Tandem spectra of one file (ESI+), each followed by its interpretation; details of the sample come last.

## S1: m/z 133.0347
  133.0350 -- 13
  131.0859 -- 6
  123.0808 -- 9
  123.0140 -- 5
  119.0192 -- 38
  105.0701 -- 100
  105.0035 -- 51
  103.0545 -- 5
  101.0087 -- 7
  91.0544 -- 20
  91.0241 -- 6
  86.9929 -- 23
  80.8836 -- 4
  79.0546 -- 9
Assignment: Probably not a sample metabolite as such: magnesium adduct ion, MgC3H9O4+. tR 17.5 min.

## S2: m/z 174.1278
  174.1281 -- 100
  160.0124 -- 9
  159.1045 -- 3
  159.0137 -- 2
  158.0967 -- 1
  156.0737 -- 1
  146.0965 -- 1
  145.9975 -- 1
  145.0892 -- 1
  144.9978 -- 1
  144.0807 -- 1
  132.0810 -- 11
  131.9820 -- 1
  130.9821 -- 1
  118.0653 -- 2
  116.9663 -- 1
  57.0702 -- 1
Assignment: Ion C12H16N+, likely [M+H]+ of C12H15N; structure open. tR 17.5 min.
Possible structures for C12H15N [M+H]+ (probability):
2,2,4-Trimethyl-1,2-dihydroquinoline, CC1=CC(C)(C)Nc2ccccc21: 0.25
none of these: 0.75
Assigned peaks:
57.0702 C4H9+
118.0653 C8H8N+ loss of C4H8
132.0810 C9H10N+ loss of C3H6
144.0807 C10H10N+ loss of C2H6
145.0892 C10H11N+•
146.0965 C10H12N+ loss of C2H4
158.0967 C11H12N+ loss of CH4
159.1045 C11H13N+•
174.1281 C12H16N+ (precursor)

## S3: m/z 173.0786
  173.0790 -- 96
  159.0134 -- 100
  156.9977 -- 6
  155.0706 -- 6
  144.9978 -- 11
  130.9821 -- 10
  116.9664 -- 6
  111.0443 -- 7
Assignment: Ion formula probably C6H14NaO4+. This ion alone may not settle the call. tR 17.5 min.

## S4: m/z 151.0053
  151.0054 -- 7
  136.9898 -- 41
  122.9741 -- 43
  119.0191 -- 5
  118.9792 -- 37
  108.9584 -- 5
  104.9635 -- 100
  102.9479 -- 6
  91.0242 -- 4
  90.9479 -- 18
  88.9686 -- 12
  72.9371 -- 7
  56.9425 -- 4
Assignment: Probably not a sample metabolite as such: iron adduct ion, FeC3H11O3+. tR 17.5 min.

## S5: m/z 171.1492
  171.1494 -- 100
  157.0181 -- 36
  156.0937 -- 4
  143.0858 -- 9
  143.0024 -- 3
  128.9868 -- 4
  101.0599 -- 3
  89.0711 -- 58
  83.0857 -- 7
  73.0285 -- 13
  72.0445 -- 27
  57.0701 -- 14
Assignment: [M+H]+ of C9H18N2O; a weak lead is 3-Cyclohexyl-1,1-dimethylurea, CN(C)C(=O)NC1CCCCC1 or something close to it. tR 17.6 min.
Possible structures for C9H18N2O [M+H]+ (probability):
3-Cyclohexyl-1,1-dimethylurea, CN(C)C(=O)NC1CCCCC1: 0.28
none of these: 0.72
Assigned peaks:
57.0701 C4H9+
72.0445 C3H6NO+ loss of C6H13N
83.0857 C6H11+ loss of C3H8N2O
89.0711 C3H9N2O+ loss of C6H10
171.1494 C9H19N2O+ (precursor)

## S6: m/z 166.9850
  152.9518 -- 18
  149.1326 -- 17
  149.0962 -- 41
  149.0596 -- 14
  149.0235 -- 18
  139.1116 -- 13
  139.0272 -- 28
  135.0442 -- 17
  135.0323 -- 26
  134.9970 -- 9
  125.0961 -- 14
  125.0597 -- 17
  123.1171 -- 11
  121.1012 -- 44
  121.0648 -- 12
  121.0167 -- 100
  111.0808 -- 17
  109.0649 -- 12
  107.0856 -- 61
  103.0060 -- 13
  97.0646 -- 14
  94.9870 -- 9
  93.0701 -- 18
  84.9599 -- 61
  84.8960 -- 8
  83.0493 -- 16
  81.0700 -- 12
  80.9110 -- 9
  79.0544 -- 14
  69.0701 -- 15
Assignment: Reads as inorganic or metal-containing ion. This scan alone may not settle the call. tR 17.6 min.

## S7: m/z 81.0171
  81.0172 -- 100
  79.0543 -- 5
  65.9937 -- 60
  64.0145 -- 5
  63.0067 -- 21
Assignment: Losses from the precursor: H2O to 63.0067. No formula scored well. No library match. tR 17.6 min.

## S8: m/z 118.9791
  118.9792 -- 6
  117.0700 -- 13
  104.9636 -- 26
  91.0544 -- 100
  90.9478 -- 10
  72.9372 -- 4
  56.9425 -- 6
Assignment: Losses from the precursor: C2H4 to 90.9478. No formula scored well. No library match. tR 17.6 min.

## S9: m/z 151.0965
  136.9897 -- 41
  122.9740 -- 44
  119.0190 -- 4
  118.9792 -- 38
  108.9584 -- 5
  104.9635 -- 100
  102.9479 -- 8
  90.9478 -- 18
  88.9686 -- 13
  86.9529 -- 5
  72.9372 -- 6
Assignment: Ion C6H15O4+, likely [M+H]+ of C6H14O4; structure open. Some main peaks are unassigned, so the spectrum may be mixed. tR 17.6 min.

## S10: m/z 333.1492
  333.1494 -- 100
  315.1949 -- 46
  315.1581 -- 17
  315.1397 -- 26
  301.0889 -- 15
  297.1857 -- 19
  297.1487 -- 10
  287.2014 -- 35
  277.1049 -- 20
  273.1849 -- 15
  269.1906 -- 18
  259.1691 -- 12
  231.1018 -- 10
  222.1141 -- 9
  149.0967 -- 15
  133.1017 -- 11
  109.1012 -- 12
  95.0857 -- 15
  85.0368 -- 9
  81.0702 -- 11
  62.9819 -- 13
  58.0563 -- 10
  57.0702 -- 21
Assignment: Losses from the precursor: H2O to 315.1397. Small ions: 149.0967 C10H13O+, 133.1017 C10H13+, 109.1012 C8H13+, 95.0857 C7H11+, 81.0702 C6H9+, 57.0702 C4H9+. No formula scored well. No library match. tR 17.6 min.

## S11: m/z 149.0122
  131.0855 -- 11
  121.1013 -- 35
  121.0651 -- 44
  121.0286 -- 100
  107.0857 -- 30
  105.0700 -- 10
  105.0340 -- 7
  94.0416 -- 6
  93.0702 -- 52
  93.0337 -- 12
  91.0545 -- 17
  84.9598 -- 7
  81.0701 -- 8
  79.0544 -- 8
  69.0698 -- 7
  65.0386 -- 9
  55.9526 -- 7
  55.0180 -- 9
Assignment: Small ions: 55.0180 C3H3O+. No formula scored well. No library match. tR 17.6 min.

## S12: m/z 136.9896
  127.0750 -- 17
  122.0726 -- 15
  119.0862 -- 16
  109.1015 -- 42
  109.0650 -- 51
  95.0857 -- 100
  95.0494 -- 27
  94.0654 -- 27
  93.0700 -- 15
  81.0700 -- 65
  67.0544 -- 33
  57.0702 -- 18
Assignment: No formula scored well. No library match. tR 17.6 min.

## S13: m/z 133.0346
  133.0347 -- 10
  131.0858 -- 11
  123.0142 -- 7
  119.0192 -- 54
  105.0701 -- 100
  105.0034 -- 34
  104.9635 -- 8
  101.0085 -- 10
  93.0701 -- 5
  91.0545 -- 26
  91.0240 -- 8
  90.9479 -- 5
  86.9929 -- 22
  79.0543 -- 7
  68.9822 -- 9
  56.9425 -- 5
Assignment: Probably not a sample metabolite as such: magnesium adduct ion, MgC3H9O4+. tR 17.7 min.

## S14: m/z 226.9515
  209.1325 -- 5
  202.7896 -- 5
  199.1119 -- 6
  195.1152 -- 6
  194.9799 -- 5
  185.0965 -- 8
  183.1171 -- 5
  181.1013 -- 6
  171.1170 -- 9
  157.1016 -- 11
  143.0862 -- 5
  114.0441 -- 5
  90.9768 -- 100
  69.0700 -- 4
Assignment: Probably not a sample metabolite as such: salt cluster ion, C3HO4F3Na3+. tR 17.7 min.

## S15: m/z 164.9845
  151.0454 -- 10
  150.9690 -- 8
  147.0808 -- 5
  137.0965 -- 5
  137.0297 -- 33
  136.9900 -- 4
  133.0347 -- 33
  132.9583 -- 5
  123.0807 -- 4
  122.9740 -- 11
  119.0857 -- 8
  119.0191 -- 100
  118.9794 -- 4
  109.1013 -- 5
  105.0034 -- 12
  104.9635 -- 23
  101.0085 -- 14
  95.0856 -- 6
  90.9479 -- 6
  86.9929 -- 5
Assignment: Losses from the precursor: C2H2O to 122.9740, C2H4O2 to 104.9635. No formula scored well. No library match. tR 17.7 min.

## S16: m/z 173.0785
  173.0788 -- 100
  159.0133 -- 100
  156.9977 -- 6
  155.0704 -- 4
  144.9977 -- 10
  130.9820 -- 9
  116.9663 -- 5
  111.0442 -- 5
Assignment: Ion formula probably C6H14NaO4+. This ion alone may not settle the call. tR 17.7 min.

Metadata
Instrument: Q Exactive HF
Method: LC-HRMS Q Exactive HF, positive mode
Extract: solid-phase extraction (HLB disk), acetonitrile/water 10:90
Material: river surface water
Setting: river, Luxembourg monitoring
Dataset: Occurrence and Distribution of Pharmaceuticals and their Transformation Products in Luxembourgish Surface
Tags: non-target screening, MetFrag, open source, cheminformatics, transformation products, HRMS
